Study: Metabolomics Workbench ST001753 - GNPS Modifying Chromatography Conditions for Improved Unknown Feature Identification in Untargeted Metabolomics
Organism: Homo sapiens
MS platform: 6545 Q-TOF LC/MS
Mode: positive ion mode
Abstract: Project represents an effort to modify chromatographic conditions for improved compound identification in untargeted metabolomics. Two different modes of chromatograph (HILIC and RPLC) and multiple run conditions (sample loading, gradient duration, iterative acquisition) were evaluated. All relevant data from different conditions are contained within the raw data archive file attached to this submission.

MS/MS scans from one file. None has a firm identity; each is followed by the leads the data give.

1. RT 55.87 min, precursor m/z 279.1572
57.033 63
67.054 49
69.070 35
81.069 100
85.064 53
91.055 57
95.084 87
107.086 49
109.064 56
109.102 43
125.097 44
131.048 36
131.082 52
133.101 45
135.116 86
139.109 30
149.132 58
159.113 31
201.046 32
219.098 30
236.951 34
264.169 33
Tentative composition C14H24NaO4+. The call may need more than this one scan. (p = 0.64).
Peak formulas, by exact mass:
- m/z 57.033 C3H5O+
- m/z 67.054 C5H7+
- m/z 69.070 C5H9+
- m/z 81.069 C6H9+ loss of C8H15NaO4
- m/z 85.064 C5H9O+ loss of C9H15NaO3
- m/z 95.084 C7H11+ loss of C7H13NaO4
- m/z 107.086 C8H11+ loss of C6H13NaO4
- m/z 109.064 C7H9O+ loss of C7H15NaO3
- m/z 109.102 C8H13+ loss of C6H11NaO4
- m/z 125.097 C8H13O+ loss of C6H11NaO3
- m/z 131.048 C9H7O+ loss of C5H17NaO3
- m/z 133.101 C10H13+ loss of C4H11NaO4
- m/z 135.116 C10H15+ loss of C4H9NaO4
- m/z 139.109 C7H16NaO+ loss of C7H8O3
- m/z 149.132 C11H17+ loss of C3H7NaO4
- m/z 219.098 C11H16NaO3+ loss of C3H8O

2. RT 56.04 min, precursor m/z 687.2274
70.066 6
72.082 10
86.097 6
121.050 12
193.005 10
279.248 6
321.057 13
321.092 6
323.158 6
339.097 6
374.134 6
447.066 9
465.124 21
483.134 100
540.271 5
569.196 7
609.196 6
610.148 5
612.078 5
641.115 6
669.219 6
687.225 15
By mass alone: 86.097 C5H12N+, 70.066 C4H8N+.

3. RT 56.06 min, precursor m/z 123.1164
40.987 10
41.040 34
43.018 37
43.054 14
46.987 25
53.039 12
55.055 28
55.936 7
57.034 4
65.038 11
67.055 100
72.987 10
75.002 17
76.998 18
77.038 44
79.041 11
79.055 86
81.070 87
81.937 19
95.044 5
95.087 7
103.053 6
Tentative composition C9H15+. This scan alone may not settle the call. (p = 0.87).
Peak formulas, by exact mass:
- m/z 43.054 C3H7+ loss of C6H8
- m/z 53.039 C4H5+ loss of C5H10
- m/z 55.055 C4H7+ loss of C5H8
- m/z 65.038 C5H5+ loss of C4H10
- m/z 67.055 C5H7+ loss of C4H8
- m/z 79.055 C6H7+ loss of C3H8
- m/z 81.070 C6H9+ loss of C3H6

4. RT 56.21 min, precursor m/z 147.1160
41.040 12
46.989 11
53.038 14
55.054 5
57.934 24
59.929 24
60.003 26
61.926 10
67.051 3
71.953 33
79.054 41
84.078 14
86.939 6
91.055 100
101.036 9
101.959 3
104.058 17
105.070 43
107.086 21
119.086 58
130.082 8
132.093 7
Tentative composition C11H15+. (p = 0.69).
Peak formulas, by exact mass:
- m/z 41.040 C3H5+ loss of C8H10
- m/z 53.038 C4H5+ loss of C7H10
- m/z 55.054 C4H7+ loss of C7H8
- m/z 79.054 C6H7+ loss of C5H8
- m/z 91.055 C7H7+ loss of C4H8
- m/z 105.070 C8H9+ loss of C3H6
- m/z 107.086 C8H11+ loss of C3H4
- m/z 119.086 C9H11+ loss of C2H4

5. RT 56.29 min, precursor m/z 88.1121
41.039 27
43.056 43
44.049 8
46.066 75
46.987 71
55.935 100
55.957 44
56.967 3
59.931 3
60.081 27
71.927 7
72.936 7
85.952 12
Ion C5H14N+, likely [M+H]+ of C5H13N; structure open. Much of the strong signal is not assigned to this ion.

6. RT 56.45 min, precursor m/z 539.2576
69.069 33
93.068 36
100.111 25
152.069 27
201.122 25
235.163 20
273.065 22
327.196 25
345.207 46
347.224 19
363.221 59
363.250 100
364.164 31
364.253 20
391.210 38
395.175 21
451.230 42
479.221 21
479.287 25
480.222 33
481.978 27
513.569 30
By mass alone: 100.111 C6H14N+, 69.069 C5H9+.

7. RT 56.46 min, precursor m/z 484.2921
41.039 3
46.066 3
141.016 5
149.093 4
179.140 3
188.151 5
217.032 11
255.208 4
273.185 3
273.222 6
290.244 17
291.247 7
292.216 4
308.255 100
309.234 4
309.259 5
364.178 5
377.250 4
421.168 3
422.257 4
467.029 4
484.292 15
Tentative composition C25H42NO8+.

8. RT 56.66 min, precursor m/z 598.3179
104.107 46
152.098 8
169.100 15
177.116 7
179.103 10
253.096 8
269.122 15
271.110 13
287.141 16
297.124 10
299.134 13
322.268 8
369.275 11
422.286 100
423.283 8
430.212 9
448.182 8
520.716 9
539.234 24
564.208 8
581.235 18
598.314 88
Losses from the precursor: C6H8O6 to 422.286. By mass alone: 104.107 C5H14NO+. Often a marker: 104.107 (choline); isomers are possible.
